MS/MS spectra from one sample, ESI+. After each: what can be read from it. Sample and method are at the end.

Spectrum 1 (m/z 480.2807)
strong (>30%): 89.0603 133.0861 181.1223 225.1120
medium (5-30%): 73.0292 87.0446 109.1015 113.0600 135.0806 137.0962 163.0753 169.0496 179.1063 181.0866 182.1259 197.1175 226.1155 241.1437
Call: Low-mass fragments fit 113.0600 C6H9O2+, 109.1015 C8H13+, 89.0603 C4H9O2+, 87.0446 C4H7O2+, 73.0292 C3H5O2+. Possible markers: 89.0603 (polyethylene glycol unit). tR 6.7 min.

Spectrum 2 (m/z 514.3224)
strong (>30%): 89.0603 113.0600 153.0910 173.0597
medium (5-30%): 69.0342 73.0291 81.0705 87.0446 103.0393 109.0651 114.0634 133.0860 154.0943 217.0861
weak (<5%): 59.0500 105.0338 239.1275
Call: Low-mass fragments fit 113.0600 C6H9O2+, 109.0651 C7H9O+, 103.0393 C4H7O3+, 89.0603 C4H9O2+, 87.0446 C4H7O2+, 81.0705 C6H9+, 73.0291 C3H5O2+, 69.0342 C4H5O+. Possible markers: 89.0603 (polyethylene glycol unit). tR 6.7 min.

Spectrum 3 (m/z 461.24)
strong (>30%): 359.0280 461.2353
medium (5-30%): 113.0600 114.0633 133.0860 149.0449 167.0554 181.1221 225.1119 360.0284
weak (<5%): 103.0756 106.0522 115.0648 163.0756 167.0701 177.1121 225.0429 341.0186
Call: Reads as aluminium adduct ion (AlC18H39N2O8Na+). (p = 0.52). tR 6.7 min.

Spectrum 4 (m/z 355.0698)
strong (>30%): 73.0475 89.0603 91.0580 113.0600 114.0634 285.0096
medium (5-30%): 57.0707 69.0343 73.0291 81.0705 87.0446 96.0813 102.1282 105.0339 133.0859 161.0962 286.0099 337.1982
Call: Low-mass fragments fit 113.0600 C6H9O2+, 102.1282 C6H16N+, 96.0813 C6H10N+, 89.0603 C4H9O2+, 87.0446 C4H7O2+, 81.0705 C6H9+, 73.0291 C3H5O2+, 69.0343 C4H5O+, 57.0707 C4H9+. Possible markers: 89.0603 (polyethylene glycol unit). tR 6.7 min.

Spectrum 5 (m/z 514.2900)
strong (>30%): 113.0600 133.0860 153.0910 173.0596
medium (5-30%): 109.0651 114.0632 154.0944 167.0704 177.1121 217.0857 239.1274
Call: Low-mass fragments fit 113.0600 C6H9O2+, 109.0651 C7H9O+. tR 6.7 min.

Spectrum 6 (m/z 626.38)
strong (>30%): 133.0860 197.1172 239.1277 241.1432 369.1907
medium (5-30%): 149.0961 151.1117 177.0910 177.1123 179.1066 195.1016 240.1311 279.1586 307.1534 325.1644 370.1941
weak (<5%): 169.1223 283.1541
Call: Unknown. tR 6.7 min.

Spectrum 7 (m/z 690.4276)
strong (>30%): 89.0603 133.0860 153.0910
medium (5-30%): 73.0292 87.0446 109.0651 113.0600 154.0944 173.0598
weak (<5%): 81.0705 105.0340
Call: Low-mass fragments fit 113.0600 C6H9O2+, 109.0651 C7H9O+, 89.0603 C4H9O2+, 87.0446 C4H7O2+, 73.0292 C3H5O2+. Possible markers: 89.0603 (polyethylene glycol unit). tR 6.7 min.

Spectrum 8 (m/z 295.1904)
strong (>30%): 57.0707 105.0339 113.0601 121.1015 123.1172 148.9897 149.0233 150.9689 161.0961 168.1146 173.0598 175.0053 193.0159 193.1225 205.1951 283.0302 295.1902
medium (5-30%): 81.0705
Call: Low-mass fragments fit 123.1172 C9H15+, 121.1015 C9H13+, 113.0601 C6H9O2+, 81.0705 C6H9+, 57.0707 C4H9+. tR 6.7 min.

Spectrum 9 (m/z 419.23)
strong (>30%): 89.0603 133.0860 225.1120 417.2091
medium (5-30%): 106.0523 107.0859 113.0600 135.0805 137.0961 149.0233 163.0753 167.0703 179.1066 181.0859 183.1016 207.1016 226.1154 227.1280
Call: Low-mass fragments fit 113.0600 C6H9O2+, 107.0859 C8H11+, 89.0603 C4H9O2+. Possible markers: 89.0603 (polyethylene glycol unit). tR 6.7 min.

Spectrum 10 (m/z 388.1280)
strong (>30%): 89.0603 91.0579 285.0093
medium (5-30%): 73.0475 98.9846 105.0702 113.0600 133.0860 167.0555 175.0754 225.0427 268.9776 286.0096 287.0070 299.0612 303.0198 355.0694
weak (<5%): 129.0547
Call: Reads as siloxane background ion. (p = 0.95). tR 6.7 min.

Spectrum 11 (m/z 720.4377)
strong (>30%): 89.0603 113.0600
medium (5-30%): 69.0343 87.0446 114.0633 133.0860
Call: Low-mass fragments fit 113.0600 C6H9O2+, 89.0603 C4H9O2+, 87.0446 C4H7O2+, 69.0343 C4H5O+. Possible markers: 89.0603 (polyethylene glycol unit). tR 6.8 min.

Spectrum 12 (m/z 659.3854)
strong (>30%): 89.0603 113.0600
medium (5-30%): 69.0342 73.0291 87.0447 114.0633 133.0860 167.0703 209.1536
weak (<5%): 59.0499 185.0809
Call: Low-mass fragments fit 113.0600 C6H9O2+, 89.0603 C4H9O2+, 87.0447 C4H7O2+, 73.0291 C3H5O2+, 69.0342 C4H5O+. Possible markers: 89.0603 (polyethylene glycol unit). tR 6.8 min.

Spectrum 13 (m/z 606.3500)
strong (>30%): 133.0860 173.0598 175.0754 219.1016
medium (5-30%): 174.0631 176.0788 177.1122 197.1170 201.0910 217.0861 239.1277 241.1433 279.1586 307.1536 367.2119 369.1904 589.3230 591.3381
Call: Unassigned. tR 6.8 min.

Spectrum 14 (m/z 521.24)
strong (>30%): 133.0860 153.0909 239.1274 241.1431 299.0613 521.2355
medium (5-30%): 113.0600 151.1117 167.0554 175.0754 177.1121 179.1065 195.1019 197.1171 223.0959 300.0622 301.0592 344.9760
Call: Low-mass fragments fit 113.0600 C6H9O2+. tR 6.8 min.

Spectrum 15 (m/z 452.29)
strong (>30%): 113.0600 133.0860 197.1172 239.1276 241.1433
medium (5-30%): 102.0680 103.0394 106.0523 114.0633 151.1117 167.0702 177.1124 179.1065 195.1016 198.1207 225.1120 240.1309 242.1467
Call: Low-mass fragments fit 113.0600 C6H9O2+, 103.0394 C4H7O3+. tR 6.8 min.

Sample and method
Sample origin: Theonella swinhoei
Acquired on: Q Exactive
Preparation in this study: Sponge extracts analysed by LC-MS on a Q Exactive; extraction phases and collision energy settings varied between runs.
Data set: Theonella swinhoei (white chemotype)
Accession: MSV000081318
